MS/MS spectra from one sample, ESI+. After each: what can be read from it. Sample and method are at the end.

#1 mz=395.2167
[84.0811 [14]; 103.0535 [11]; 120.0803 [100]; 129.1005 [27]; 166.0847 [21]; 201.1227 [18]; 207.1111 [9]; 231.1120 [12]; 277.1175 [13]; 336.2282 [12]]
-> Low-mass fragments fit 120.0803 C8H10N+, 103.0535 C8H7+, 84.0811 C5H10N+. No confident formula. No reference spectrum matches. RT 200 s.

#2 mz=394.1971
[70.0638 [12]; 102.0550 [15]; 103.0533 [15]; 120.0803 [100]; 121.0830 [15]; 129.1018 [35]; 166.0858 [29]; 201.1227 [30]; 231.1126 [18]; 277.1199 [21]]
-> [M+H]+ of C19H27N3O6; probably Glu-Val-Phe, CC(C)C(NC(=O)C(N)CCC(=O)O)C(=O)NC(Cc1ccccc1)C(=O)O or a near isomer. Class: Polypeptides. RT 200 s.
Peak formulas, by exact mass: 277.1199 C17H15N3O+• | 231.1126 C13H15N2O2+ loss of C6H13NO4 | 201.1227 C9H17N2O3+ loss of C10H11NO3 | 166.0858 C9H12NO2+ | 129.1018 C6H13N2O+ | 120.0803 C8H10N+ | 103.0533 C8H7+ | 102.0550 C4H8NO2+ | 70.0638 C4H8N+
Chance of each structure for C19H27N3O6 [M+H]+: Glu-Val-Phe, CC(C)C(NC(=O)C(N)CCC(=O)O)C(=O)NC(Cc1ccccc1)C(=O)O (0.09) | Glu-Phe-Val, CC(C)C(NC(=O)C(Cc1ccccc1)NC(=O)C(N)CCC(=O)O)C(=O)O (0.09) | other (0.82)

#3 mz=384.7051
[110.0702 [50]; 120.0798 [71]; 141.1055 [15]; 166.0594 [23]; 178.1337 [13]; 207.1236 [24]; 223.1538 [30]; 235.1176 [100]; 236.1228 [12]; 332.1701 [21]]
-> Low-mass fragments fit 120.0798 C8H10N+, 110.0702 C5H8N3+. No confident formula. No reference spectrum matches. RT 212 s.

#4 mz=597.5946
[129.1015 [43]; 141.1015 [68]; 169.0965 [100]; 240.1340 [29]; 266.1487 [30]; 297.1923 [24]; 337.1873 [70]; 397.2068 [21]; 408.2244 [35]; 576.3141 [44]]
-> No confident formula. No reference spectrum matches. RT 214 s.

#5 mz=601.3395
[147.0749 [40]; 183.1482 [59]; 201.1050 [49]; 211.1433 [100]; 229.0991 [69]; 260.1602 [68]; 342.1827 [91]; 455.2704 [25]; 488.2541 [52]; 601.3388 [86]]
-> Ion C27H49N6O7S+, likely [M+H]+ of C27H48N6O7S; structure open. Class: Polypeptides. RT 231 s.
Peak formulas, by exact mass: 601.3388 precursor | 455.2704 C23H39N2O7+ loss of C4H10N4S | 342.1827 C16H28N3O3S+ | 260.1602 C11H22N3O4+ | 211.1433 C11H19N2O2+ | 201.1050 C9H17N2OS+ | 183.1482 C10H19N2O+ | 147.0749 C5H11N2O3+

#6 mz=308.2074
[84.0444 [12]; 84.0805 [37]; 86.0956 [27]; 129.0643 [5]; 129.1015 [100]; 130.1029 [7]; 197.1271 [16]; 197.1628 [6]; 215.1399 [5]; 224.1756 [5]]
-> Low-mass fragments fit 129.0643 C5H9N2O2+, 86.0956 C5H12N+, 84.0805 C5H10N+, 84.0444 C4H6NO+. Candidate ion formulas, none certain: C15H26N5O2+ 0.31. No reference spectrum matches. RT 233 s.

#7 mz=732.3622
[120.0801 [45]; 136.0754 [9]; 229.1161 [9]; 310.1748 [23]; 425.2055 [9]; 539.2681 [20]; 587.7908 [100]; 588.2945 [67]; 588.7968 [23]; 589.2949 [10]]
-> Low-mass fragments fit 136.0754 C8H10NO+, 120.0801 C8H10N+. No confident formula. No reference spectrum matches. RT 240 s.

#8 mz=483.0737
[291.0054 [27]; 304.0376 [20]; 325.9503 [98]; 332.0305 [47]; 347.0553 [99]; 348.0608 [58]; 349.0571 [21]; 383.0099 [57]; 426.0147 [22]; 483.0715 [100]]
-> Candidate ion formulas, none certain: C16H23N2O11S2+ 0.12. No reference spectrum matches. RT 240 s.

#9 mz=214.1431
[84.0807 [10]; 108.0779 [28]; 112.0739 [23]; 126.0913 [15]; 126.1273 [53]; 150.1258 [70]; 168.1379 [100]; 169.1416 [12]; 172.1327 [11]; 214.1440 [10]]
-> Tentatively 4-methyl-2-[[(Z)-4-oxopent-2-en-2-yl]amino]pentanoic acid, CC(=O)C=C(C)NC(CC(C)C)C(=O)O or a related isomer (C11H19NO3, [M+H]+). Class: Carboxylic acids and derivatives. RT 281 s.
Peak formulas, by exact mass: 214.1440 precursor | 172.1327 C9H18NO2+ loss of C2H2O | 168.1379 C10H18NO+ loss of CH2O2 | 126.1273 C8H16N+ loss of C3H4O3 | 126.0913 C7H12NO+ loss of C4H8O2 | 84.0807 C5H10N+ loss of C6H10O3
Chance of each structure for C11H19NO3 [M+H]+: 4-methyl-2-[[(Z)-4-oxopent-2-en-2-yl]amino]pentanoic acid, CC(=O)C=C(C)NC(CC(C)C)C(=O)O (0.52) | 2-acetamido-3-propylhex-2-enoic acid, CCCC(CCC)=C(NC(C)=O)C(=O)O (0.06) | N-methyl-N-[(3R)-5-methyl-2-oxohexan-3-yl]-2-oxopropanamide, CC(=O)C(=O)N(C)C(CC(C)C)C(C)=O (0.04) | other (0.38)

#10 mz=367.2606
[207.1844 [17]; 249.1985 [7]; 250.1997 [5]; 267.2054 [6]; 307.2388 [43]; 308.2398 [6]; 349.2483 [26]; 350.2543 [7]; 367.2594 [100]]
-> Neutral losses: H2O to 349.2483, C2H4O2 to 307.2388. No confident formula. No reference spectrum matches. RT 298 s.

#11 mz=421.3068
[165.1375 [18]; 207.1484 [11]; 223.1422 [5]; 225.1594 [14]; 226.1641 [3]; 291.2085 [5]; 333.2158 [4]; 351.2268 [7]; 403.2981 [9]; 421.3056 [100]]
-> Candidate ion formulas, none certain: C24H41N2O4+ 0.88. The first would be C24H40N2O4 as [M+H]+. If C24H41N2O4+: main product ions: 351.2268 C19H31N2O4+, 333.2158 C19H29N2O3+, 291.2085 C22H27+, 225.1594 C12H21N2O2+, 223.1422 C12H19N2O2+, 207.1484 C12H19N2O+, 165.1375 C10H17N2+. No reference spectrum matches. RT 381 s.

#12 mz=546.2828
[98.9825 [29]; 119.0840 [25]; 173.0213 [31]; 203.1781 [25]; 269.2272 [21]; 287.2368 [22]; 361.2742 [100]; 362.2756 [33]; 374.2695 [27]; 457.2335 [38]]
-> Tentatively the lipid LPS 20:4 (C26H44NO9P, [M+H]+). RT 400 s.
Peak formulas, by exact mass: 457.2335 C23H38O7P+ loss of C3H7NO2 | 287.2368 C20H31O+ | 203.1781 C15H23+ | 119.0840 C9H11+

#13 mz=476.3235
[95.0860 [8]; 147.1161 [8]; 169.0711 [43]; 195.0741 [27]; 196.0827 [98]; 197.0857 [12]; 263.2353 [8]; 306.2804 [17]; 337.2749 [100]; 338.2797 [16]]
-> Low-mass fragments fit 147.1161 C11H15+, 95.0860 C7H11+. No confident formula. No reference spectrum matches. RT 405 s.

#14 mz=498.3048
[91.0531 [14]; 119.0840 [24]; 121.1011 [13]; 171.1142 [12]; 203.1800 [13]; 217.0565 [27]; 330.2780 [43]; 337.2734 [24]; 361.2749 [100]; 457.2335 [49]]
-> Low-mass fragments fit 121.1011 C9H13+, 119.0840 C9H11+, 91.0531 C7H7+. No confident formula. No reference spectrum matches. RT 407 s.

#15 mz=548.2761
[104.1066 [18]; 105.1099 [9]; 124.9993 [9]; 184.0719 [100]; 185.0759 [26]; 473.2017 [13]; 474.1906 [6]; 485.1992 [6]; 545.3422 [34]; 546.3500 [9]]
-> Tentative composition C27H44NNaO7P+. Class: Glycerophospholipids. This scan alone may not settle the call. RT 408 s.
Peak formulas, by exact mass: 473.2017 C24H35NaO6P+ loss of C3H9NO | 104.1066 C5H14NO+

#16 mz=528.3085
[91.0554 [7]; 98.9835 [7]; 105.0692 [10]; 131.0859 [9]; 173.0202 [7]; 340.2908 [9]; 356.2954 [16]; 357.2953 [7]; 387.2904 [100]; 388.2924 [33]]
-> Tentative composition C27H47NO7P+. This scan alone may not settle the call. RT 424 s.

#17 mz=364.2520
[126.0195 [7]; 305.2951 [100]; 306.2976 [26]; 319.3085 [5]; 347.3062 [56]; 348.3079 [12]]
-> Ion formula C18H38NO4S+; adduct and structure open. This scan alone may not settle the call. Much of the strong signal is not assigned to this ion. RT 425 s.

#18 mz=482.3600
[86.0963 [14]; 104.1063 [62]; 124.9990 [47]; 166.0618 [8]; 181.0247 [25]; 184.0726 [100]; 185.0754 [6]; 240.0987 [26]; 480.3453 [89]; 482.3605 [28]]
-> Probably LPC O-16:0, C24H52NO6P, as [M+H]+. RT 431 s.
Peak formulas, by exact mass: 482.3605 precursor | 240.0987 C8H19NO5P+ | 184.0726 C5H15NO4P+ | 181.0247 C5H10O5P+ | 166.0618 C5H13NO3P+ | 124.9990 C2H6O4P+ | 104.1063 C5H14NO+ | 86.0963 C5H12N+

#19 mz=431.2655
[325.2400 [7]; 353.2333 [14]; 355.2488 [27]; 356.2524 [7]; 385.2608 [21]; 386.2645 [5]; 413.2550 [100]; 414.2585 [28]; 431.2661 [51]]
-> Tentative composition C23H35N4O4+. RT 447 s.
Peak formulas, by exact mass: 431.2661 precursor | 413.2550 C23H33N4O3+ loss of H2O

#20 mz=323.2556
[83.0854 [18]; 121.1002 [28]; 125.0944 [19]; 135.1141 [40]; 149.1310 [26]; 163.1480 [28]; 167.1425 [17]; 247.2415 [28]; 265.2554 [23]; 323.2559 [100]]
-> Tentative composition C18H36NaO3+. RT 459 s.
Peak formulas, by exact mass: 323.2559 precursor | 247.2415 C18H31+ loss of H5NaO3 | 167.1425 C11H19O+ loss of C7H17NaO2 | 163.1480 C12H19+ loss of C6H17NaO3 | 149.1310 C11H17+ loss of C7H19NaO3 | 121.1002 C9H13+ | 83.0854 C6H11+
Chance of each structure for C18H36O3 [M+Na]+: 18-hydroxyoctadecanoic acid, O=C(O)CCCCCCCCCCCCCCCCCO (0.24) | 10(S)-Hydroxyoctadecanoic acid, CCCCCCCCC(O)CCCCCCCCC(=O)O (0.11) | 9-hydroxy-octadecanoate, CCCCCCCCCC(O)CCCCCCCC(=O)O (0.04) | 11-Hydroxystearic acid, CCCCCCCC(O)CCCCCCCCCC(=O)O (0.04) | other (0.57)

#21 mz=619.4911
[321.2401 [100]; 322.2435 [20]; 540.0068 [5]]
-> Tentative composition C36H68NaO6+. RT 471 s.

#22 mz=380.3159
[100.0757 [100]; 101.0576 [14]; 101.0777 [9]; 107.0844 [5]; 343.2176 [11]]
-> Probably FA 18:2 amide of valine, C23H41NO3, as [M+H]+. RT 473 s.
Peak formulas, by exact mass: 107.0844 C8H11+ | 100.0757 C5H10NO+

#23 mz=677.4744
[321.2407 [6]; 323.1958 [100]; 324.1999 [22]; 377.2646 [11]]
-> Candidate ion formulas, none certain: C38H65N2O8+ 0.15. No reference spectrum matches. RT 490 s.

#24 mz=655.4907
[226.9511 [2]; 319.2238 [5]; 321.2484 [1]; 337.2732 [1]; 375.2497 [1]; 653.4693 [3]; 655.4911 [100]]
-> Ion C39H68NaO6+, likely [M+Na]+ of C39H68O6; structure open. RT 637 s.
Peak formulas, by exact mass: 655.4911 precursor | 337.2732 C21H37O3+

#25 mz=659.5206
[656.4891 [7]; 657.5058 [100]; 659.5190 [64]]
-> Tentative composition C39H72NaO6+. This scan alone may not settle the call. RT 653 s.

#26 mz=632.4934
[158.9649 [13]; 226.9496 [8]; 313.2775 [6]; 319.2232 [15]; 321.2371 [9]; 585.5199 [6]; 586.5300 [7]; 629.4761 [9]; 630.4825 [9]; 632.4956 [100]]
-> Ion formula C37H68NaO6+; adduct and structure open. The selected precursor is its M+1 isotope peak. RT 656 s.

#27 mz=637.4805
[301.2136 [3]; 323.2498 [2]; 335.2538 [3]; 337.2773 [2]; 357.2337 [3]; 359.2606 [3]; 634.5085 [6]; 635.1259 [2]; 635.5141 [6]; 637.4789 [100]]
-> Tentative composition C39H66NaO5+. RT 671 s.

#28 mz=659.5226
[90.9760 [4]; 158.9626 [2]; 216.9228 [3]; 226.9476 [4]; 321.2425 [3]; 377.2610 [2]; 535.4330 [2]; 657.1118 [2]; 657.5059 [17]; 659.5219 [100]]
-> Ion formula C39H72NaO6+; adduct and structure open. This scan alone may not settle the call. RT 676 s.

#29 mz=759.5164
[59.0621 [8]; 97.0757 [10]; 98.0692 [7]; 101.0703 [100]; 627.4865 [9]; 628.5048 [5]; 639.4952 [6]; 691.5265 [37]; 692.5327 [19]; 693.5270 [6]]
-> Low-mass fragments fit 101.0703 C4H9N2O+, 97.0757 C5H9N2+. No confident formula. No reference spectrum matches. RT 703 s.

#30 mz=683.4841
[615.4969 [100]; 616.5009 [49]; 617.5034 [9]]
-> Candidate ion formulas, none certain: C39H72O5PS+ 0.13. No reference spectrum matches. RT 711 s.

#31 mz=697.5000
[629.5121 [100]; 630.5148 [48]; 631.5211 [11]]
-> Reads as inorganic or metal-containing ion. RT 735 s.

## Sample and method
Source given for the study: food metagenome
MS platform: maXis
Strain: Kroger brand
Material: ground meat
Method: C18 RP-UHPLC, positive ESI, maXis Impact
Extract: ethanol-water (19:1)
Study: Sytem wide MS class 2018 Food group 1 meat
Keywords: meat, food, GFOP
